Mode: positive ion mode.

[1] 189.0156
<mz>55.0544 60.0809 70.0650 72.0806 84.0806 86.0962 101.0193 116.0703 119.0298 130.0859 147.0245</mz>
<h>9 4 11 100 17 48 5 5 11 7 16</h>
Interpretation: Unassigned. Retention time: 0.3 min.

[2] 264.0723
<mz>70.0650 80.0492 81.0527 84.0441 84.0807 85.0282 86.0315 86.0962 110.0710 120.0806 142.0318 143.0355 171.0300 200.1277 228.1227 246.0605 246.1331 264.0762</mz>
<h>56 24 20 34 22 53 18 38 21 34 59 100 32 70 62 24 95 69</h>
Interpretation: Composition C9H15N2O5S+; not identified further. What was isolated is the M+1 isotope of that ion. Retention time: 0.5 min.

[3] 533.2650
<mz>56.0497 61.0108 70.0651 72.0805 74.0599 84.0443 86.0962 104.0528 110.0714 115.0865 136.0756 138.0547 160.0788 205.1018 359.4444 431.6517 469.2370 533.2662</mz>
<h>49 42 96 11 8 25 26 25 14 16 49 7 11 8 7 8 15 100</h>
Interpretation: Small ions: 136.0756 C8H10NO+, 70.0651 C4H8N+, 56.0497 C3H6N+. Retention time: 1.6 min.

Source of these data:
Species: Mus musculus
Instrument: Q Exactive
Study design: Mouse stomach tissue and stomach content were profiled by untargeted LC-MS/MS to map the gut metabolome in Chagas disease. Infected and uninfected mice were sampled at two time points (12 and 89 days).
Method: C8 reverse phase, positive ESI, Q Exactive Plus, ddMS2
Health: uninfected
Material: stomach tissue
Time: 12 days
Stomach position: right
Project: Mice GIMap Stomach Positive
Repository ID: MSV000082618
